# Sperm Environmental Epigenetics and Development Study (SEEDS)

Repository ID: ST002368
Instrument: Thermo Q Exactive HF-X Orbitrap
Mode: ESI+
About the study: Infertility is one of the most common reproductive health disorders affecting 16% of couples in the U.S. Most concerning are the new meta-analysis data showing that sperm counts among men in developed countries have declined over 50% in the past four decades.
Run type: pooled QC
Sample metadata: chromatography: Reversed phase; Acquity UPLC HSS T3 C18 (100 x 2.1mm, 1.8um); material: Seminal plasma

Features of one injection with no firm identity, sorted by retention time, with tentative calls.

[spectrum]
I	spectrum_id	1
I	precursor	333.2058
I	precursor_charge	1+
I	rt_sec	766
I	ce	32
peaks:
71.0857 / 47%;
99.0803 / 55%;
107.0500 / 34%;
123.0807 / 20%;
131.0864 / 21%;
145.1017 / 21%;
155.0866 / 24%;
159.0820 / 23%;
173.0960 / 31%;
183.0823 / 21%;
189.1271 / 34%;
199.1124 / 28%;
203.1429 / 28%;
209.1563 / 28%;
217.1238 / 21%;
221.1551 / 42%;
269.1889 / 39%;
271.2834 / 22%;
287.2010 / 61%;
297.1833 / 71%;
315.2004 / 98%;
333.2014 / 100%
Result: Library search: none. No confident formula. Neutral losses: CH2O2 to 287.2010, CH2O2 + H2O to 269.1889. Fragments with one fitting formula: 145.1017 C11H13+, 123.0807 C8H11O+, 99.0803 C6H11O+, 71.0857 C5H11+.

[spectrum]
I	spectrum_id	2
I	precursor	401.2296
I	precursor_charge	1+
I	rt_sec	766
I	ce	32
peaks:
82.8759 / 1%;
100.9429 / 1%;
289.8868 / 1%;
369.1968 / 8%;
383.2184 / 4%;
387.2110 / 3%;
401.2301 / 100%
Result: Best ion formula, uncertain: C22H34NaO5+. A better scan would help confirm this.

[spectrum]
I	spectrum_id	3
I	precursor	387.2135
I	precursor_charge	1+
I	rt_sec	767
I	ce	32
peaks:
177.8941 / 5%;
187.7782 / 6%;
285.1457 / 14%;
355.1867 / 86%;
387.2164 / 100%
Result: Ion formula C21H32NaO5+; adduct and structure open. A better scan would help confirm this.

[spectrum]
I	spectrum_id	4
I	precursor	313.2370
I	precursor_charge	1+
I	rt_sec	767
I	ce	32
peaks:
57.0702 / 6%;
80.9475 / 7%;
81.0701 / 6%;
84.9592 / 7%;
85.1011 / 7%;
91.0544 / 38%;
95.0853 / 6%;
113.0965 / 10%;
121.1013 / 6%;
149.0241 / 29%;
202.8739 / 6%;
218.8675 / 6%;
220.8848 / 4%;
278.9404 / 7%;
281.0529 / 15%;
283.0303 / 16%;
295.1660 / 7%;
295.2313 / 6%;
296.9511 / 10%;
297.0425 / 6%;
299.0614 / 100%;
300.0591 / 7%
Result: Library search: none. No confident formula. Fragments with one fitting formula: 121.1013 C9H13+, 113.0965 C7H13O+, 95.0853 C7H11+, 91.0544 C7H7+, 85.1011 C6H13+, 81.0701 C6H9+, 57.0702 C4H9+. Commonly read as 91.0544 (benzyl or tropylium), though other structures fit. The spectrum may be mixed.

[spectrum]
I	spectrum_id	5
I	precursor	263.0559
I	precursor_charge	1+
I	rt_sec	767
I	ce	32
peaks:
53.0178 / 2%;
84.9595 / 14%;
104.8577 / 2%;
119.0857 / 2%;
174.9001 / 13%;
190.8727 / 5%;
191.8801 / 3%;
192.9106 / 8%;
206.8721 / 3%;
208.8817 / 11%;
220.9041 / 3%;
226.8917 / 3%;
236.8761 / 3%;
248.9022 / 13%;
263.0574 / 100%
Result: Reads as inorganic or metal-containing ion. Confidence 0.80.

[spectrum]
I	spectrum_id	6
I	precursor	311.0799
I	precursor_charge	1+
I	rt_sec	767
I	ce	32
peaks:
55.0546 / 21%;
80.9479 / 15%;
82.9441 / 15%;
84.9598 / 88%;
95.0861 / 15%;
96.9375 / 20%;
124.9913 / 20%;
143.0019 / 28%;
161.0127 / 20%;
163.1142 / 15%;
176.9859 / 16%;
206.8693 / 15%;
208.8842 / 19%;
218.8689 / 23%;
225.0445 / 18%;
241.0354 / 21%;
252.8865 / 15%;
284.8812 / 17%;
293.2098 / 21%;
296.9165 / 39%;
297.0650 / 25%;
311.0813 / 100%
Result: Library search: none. No confident formula. Fragments with one fitting formula: 95.0861 C7H11+, 55.0546 C4H7+. The spectrum may be mixed.

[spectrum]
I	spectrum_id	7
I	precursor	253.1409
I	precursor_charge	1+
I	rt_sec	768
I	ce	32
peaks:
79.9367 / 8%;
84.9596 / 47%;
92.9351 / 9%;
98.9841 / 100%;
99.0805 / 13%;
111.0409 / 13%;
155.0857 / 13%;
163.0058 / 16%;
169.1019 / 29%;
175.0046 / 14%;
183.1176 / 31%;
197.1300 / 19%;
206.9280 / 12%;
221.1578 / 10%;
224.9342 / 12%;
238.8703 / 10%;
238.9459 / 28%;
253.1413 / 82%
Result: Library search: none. No confident formula. Fragments with one fitting formula: 99.0805 C6H11O+.

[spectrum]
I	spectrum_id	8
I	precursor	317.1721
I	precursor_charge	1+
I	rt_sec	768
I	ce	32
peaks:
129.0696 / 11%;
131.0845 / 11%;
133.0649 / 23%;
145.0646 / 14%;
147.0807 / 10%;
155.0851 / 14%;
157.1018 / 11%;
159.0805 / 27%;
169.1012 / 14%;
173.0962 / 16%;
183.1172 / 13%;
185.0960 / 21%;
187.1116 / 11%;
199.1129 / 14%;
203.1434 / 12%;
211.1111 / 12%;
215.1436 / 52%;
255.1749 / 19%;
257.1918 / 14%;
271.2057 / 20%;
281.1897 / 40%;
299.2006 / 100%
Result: Best ion formula, uncertain: C17H26NaO4+. A better scan would help confirm this. Confidence 0.78. The spectrum may be mixed.
Assigned peaks: 215.1436: C15H19O+; 211.1111: C15H15O+; 203.1434: C14H19O+; 187.1116: C13H15O+; 183.1172: C14H15+; 173.0962: C12H13O+; 169.1012: C13H13+; 159.0805: C11H11O+; 157.1018: C12H13+; 155.0851: C12H11+; 147.0807: C10H11O+; 145.0646: C10H9O+; 133.0649: C9H9O+; 129.0696: C10H9+

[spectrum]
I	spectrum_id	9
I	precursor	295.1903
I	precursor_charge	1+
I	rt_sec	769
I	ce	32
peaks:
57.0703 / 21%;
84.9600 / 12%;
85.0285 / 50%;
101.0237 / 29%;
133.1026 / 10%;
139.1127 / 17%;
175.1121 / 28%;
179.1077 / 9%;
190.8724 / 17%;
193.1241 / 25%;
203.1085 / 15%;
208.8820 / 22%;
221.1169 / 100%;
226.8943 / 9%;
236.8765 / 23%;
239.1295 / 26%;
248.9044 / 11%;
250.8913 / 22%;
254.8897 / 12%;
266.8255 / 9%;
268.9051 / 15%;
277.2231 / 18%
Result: Likely formula C17H26O4 ([M+H]+, ion C17H27O4+). A better scan would help confirm this. Confidence 0.77.
Assigned peaks: 221.1169: C13H17O3+ (C4H10O lost); 179.1077: C11H15O2+; 175.1121: C12H15O+; 139.1127: C9H15O+; 101.0237: C4H5O3+; 85.0285: C4H5O2+; 57.0703: C4H9+

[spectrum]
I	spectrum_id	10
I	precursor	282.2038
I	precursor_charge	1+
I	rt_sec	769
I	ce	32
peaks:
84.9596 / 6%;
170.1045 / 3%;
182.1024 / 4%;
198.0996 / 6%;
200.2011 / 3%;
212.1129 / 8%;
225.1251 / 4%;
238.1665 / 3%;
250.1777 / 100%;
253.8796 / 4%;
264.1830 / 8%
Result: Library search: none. No confident formula. Neutral losses: CH4O to 250.1777.

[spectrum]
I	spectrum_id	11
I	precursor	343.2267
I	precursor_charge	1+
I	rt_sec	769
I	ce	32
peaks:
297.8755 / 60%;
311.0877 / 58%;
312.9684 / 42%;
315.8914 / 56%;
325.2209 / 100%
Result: Ion formula C22H31O3+; adduct and structure open. A better scan would help confirm this.

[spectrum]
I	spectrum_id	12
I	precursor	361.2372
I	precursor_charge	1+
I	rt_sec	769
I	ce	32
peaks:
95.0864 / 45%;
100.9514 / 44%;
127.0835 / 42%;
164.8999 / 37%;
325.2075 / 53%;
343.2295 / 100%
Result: Best ion formula, uncertain: C22H33O4+.

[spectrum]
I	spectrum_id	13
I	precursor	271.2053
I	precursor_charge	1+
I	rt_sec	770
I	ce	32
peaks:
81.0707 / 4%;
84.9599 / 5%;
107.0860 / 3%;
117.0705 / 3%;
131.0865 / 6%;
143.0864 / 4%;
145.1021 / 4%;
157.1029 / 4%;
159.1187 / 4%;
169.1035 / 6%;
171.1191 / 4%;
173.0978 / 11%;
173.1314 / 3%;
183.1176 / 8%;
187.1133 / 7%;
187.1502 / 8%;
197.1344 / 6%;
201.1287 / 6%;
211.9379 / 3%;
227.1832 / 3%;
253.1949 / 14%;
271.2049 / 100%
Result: Ion formula C19H27O+; adduct and structure open. A better scan would help confirm this.

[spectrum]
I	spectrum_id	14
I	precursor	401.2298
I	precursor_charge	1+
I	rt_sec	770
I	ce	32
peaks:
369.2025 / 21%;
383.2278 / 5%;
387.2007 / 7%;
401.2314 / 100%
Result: Best ion formula, uncertain: C22H34NaO5+.

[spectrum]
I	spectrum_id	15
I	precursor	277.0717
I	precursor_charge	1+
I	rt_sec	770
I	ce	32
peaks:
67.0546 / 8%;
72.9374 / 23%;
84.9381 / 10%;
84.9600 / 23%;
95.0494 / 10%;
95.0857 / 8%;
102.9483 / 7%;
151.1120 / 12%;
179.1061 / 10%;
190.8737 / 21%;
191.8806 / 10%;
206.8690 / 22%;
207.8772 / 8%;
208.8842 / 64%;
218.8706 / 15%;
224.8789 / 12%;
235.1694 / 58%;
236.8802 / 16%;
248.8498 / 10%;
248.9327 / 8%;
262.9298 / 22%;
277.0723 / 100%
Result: Reads as inorganic or metal-containing ion. Confidence 0.80.

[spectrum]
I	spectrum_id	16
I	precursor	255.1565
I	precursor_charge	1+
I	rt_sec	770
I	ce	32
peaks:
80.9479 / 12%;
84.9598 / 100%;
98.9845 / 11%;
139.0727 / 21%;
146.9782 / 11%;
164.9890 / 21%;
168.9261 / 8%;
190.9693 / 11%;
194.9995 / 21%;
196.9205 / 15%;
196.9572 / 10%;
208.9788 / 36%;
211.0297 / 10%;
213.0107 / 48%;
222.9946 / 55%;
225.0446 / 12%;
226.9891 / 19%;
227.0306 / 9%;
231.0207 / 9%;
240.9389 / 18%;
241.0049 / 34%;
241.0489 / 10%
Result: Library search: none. No confident formula. The spectrum may be mixed.

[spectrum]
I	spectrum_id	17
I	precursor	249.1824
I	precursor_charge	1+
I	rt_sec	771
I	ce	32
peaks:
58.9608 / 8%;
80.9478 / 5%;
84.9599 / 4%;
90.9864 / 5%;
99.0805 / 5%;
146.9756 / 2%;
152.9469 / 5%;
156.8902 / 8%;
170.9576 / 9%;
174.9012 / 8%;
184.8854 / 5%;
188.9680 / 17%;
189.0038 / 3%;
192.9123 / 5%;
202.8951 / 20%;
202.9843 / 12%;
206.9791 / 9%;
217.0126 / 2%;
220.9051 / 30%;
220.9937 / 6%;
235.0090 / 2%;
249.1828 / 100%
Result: Reads as inorganic or metal-containing ion. Confidence 0.80. The spectrum may be mixed.

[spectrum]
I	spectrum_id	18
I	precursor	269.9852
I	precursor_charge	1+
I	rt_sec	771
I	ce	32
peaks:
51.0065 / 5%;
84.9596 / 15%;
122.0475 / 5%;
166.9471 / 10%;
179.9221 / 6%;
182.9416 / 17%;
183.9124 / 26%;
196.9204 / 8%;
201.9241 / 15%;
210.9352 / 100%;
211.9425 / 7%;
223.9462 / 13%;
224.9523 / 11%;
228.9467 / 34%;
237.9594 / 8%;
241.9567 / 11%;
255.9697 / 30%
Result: Reads as inorganic or metal-containing ion. Confidence 0.80.

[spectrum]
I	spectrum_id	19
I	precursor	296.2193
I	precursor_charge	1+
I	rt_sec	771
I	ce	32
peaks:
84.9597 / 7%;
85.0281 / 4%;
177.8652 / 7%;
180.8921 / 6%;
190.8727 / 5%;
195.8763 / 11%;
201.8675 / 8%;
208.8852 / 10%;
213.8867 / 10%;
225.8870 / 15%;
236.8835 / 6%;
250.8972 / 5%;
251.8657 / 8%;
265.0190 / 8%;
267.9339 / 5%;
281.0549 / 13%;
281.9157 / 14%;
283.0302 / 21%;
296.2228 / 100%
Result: Reads as inorganic or metal-containing ion. Confidence 0.80.

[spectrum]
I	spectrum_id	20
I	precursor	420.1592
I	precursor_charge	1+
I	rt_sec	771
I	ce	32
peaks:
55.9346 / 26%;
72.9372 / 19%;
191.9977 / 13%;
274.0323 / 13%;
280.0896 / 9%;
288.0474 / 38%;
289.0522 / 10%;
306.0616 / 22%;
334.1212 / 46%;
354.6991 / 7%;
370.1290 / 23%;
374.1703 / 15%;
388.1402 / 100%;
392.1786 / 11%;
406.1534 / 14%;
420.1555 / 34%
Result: Reads as iron adduct ion (FeC18H35NO4Cl+). Confidence 0.83.

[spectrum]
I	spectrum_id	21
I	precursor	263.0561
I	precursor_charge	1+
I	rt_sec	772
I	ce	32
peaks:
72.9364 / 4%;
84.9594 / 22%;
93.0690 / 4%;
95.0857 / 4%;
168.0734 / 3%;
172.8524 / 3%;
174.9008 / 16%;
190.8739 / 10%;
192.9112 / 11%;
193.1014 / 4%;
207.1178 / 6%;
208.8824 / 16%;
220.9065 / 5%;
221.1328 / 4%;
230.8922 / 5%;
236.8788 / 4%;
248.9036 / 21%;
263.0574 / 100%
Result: Reads as inorganic or metal-containing ion. Confidence 0.80.

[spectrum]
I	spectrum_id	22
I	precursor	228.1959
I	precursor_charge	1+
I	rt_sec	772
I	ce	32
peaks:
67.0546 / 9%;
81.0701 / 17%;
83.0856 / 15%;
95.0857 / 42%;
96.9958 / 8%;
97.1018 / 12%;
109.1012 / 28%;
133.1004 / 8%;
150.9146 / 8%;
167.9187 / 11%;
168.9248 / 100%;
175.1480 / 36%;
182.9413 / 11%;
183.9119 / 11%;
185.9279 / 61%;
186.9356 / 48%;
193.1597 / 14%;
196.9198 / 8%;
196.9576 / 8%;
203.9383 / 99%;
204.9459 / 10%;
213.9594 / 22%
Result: Best ion formula, uncertain: C13H26NO2+. Much of the strong signal is not assigned to this ion. The spectrum may be mixed.
